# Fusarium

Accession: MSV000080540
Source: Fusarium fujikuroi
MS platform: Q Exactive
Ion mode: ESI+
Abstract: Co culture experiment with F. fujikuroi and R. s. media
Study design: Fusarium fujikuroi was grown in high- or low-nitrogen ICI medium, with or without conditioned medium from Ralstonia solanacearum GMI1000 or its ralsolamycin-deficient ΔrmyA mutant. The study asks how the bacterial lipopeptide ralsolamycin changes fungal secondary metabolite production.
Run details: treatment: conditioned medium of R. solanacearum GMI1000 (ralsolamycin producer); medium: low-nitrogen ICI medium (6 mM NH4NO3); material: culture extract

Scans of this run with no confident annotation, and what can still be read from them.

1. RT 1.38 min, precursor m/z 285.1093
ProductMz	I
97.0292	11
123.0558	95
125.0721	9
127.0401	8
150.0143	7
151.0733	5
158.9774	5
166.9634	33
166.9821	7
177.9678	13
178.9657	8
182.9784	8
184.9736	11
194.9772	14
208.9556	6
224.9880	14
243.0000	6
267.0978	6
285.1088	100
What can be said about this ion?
Tentative composition C12H17N2O6+. A better scan would help confirm this. Confidence 0.75.
Structure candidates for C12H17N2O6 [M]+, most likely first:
  NC(=O)c1ccc[n+](C2OC(CO)C(O)C(O)C2O)c1 (in silico) 8%
  NC(=O)c1ccc[n+](CC2OC(O)C(O)C(O)C2O)c1 (in silico) 3%
  other 89%

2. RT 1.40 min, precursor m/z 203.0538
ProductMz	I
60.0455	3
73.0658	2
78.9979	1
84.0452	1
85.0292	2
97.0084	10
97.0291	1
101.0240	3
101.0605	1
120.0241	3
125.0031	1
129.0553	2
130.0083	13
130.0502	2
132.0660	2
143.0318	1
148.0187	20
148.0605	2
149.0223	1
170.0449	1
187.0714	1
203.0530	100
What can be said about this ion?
Low-mass fragments fit 130.0502 C5H8NO3+, 129.0553 C6H9O3+, 101.0240 C4H5O3+, 84.0452 C4H6NO+, 73.0658 C4H9O+.

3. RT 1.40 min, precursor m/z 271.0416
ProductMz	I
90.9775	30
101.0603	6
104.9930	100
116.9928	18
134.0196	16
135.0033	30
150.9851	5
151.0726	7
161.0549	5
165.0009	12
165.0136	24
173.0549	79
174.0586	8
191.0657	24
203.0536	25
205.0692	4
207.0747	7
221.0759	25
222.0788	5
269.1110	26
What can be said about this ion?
Precursor loses C6H12O6 to 90.9775. Low-mass fragments fit 101.0603 C5H9O2+.

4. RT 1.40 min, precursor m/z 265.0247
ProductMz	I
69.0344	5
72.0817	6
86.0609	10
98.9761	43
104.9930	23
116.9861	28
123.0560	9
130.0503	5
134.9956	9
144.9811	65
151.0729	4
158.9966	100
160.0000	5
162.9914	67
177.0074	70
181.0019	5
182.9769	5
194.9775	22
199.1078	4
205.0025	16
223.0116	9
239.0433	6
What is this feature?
Likely calcium adduct ion: CaC7H13O8+. Confidence 0.92.

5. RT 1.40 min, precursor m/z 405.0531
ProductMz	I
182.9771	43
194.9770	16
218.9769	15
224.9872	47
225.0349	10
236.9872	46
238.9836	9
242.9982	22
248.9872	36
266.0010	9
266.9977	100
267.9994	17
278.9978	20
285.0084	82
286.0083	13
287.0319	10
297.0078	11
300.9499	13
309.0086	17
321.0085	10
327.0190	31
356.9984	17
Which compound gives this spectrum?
Likely iron adduct ion: FeC17H19NO7+. Confidence 0.71.

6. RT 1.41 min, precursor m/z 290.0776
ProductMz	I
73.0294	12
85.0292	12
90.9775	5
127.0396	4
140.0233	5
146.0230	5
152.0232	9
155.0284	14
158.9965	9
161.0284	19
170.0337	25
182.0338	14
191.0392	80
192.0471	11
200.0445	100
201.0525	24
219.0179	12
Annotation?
Low-mass fragments fit 85.0292 C4H5O2+, 73.0294 C3H5O2+.

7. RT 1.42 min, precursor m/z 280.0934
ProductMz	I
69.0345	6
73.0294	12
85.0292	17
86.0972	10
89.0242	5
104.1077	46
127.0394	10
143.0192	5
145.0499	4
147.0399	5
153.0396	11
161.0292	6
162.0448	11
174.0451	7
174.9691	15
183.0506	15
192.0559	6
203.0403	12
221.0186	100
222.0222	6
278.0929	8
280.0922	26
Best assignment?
Peaks explained: 221.0186 C5H11NaO6P+, 127.0394 C6H7O3+, 104.1077 C5H14NO+, 86.0972 C5H12N+, 85.0292 C4H5O2+, 73.0294 C3H5O2+. Tentatively Glycero-3-phosphocholine, C[N+](C)(C)CCOP(=O)([O-])OCC(O)CO or a related isomer (C8H20NO6P, [M+Na]+). Confidence 0.63.

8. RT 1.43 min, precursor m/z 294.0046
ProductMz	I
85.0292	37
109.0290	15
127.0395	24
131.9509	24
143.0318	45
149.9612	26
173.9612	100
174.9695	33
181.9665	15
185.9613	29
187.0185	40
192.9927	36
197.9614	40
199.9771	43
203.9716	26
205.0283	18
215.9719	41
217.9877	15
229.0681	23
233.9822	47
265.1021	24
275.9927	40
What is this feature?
Likely inorganic or metal-containing ion. Confidence 0.80.

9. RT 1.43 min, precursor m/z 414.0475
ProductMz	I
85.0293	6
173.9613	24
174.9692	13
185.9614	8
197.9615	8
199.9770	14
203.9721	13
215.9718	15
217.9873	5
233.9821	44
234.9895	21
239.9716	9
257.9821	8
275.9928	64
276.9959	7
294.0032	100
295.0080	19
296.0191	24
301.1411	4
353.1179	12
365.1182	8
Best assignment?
Likely inorganic or metal-containing ion. Confidence 0.80.

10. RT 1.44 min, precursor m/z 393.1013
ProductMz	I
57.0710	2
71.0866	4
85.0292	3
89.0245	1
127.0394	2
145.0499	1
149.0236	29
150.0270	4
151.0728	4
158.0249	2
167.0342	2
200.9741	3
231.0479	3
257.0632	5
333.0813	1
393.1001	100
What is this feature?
Low-mass fragments fit 127.0394 C6H7O3+, 85.0292 C4H5O2+, 71.0866 C5H11+.

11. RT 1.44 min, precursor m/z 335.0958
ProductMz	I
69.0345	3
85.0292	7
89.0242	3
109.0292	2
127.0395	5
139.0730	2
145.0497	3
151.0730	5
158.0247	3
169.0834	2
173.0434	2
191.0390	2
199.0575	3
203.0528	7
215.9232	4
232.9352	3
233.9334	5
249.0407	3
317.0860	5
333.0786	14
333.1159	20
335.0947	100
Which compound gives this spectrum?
Tentative composition C11H20NaO10+. A better scan would help confirm this.

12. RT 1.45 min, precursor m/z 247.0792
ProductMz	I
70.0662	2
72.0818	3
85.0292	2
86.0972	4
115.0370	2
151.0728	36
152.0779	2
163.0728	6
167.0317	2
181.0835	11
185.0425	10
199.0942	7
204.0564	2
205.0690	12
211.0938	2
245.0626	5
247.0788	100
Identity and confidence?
Precursor loses C2H2O to 205.0690. Low-mass fragments fit 85.0292 C4H5O2+, 72.0818 C4H10N+, 70.0662 C4H8N+.

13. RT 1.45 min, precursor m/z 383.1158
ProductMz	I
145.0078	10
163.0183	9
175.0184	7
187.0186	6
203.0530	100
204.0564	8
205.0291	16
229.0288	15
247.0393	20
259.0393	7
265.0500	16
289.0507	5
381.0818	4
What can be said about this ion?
Tentative composition C12H24NaO12+. Another ion of the same compound would help confirm this. Confidence 0.59.

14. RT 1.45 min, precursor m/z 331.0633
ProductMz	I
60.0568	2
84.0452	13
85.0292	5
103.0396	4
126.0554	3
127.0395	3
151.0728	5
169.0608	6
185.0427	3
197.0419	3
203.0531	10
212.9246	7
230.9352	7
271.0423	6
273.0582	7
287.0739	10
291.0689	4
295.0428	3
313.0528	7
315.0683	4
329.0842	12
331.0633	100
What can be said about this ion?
Fragment formulas: 313.0528 C11H14NaO9+, 287.0739 C10H16NaO8+, 273.0582 C9H14NaO8+, 203.0531 C6H12NaO6+. Likely formula C11H16O10 ([M+Na]+, ion C11H16NaO10+). Confidence 0.77.

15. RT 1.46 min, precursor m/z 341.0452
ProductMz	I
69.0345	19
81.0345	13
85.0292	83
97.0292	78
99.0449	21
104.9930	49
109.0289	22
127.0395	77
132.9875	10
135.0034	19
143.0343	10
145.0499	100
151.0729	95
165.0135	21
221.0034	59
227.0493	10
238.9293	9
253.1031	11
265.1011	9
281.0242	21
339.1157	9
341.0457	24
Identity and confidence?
Precursor loses C2H4O2 to 281.0242, C6H8O6 to 165.0135. Low-mass fragments fit 127.0395 C6H7O3+, 109.0289 C6H5O2+, 99.0449 C5H7O2+, 97.0292 C5H5O2+, 85.0292 C4H5O2+.

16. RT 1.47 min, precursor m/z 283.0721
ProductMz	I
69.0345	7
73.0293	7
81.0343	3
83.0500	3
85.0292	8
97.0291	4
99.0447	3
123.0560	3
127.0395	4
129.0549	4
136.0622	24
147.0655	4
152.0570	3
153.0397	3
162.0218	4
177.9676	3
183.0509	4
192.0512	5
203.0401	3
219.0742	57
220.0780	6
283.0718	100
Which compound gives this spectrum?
Low-mass fragments fit 127.0395 C6H7O3+, 97.0291 C5H5O2+, 85.0292 C4H5O2+, 73.0293 C3H5O2+, 69.0345 C4H5O+.

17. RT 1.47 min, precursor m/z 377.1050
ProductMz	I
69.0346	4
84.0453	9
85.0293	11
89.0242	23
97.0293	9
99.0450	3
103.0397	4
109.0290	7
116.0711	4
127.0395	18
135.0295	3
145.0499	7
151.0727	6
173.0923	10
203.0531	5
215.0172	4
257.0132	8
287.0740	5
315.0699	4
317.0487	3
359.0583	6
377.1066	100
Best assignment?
Ranked ion formulas (unconfirmed): C11H17N6O9+, score 0.09. Low-mass fragments fit 173.0923 C7H13N2O3+, 127.0395 C6H7O3+, 89.0242 C3H5O3+, 85.0293 C4H5O2+, 84.0453 C4H6NO+.

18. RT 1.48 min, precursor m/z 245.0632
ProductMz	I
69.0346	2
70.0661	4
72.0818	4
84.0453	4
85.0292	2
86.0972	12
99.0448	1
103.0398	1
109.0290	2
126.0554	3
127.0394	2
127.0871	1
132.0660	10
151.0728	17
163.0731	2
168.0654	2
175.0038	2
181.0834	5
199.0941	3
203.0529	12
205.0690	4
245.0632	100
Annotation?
Precursor loses C2H2O to 203.0529. Low-mass fragments fit 126.0554 C6H8NO2+, 109.0290 C6H5O2+, 103.0398 C4H7O3+, 85.0292 C4H5O2+, 69.0346 C4H5O+.

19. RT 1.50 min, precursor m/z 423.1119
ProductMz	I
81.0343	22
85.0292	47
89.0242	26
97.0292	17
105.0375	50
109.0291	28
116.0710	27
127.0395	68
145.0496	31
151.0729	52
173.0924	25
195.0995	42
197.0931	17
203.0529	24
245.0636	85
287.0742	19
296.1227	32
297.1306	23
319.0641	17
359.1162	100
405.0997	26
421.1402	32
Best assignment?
Low-mass fragments fit 127.0395 C6H7O3+, 116.0710 C5H10NO2+, 109.0291 C6H5O2+, 89.0242 C3H5O3+, 85.0292 C4H5O2+.

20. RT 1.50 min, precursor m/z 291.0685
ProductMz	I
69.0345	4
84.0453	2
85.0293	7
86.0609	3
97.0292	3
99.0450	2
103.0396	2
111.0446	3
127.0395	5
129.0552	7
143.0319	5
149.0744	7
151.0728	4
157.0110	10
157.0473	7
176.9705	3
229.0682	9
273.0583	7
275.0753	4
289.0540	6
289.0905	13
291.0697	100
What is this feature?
Fragment formulas: 273.0583 C9H14NaO8+, 229.0682 C8H14NaO6+, 157.0110 C4H6NaO5+, 85.0293 C4H5O2+. Likely formula C9H16O9 ([M+Na]+, ion C9H16NaO9+). Confidence 0.89.
Structure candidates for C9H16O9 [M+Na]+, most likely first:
  deamino-beta-neuraminic acid, O=C(O)C1(O)CC(O)C(O)C(C(O)C(O)CO)O1 24%
  other 76%

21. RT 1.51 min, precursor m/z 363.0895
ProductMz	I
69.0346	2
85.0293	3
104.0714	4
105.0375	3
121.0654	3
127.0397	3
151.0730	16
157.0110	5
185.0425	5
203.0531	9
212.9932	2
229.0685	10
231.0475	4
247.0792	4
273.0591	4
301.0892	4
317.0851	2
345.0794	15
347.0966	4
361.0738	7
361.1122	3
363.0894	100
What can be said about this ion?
Likely formula C12H20O11 ([M+Na]+, ion C12H20NaO11+). Confidence 0.87.

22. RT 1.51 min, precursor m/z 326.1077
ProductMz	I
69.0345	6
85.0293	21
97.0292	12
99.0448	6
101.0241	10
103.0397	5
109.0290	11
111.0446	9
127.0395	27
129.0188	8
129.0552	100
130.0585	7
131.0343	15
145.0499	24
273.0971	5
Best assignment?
Fragment formulas: 145.0499 C6H9O4+, 129.0552 C6H9O3+, 127.0395 C6H7O3+, 85.0293 C4H5O2+. Likely formula C11H16O10 ([M+NH4]+, ion C11H20NO10+). Confidence 0.79.
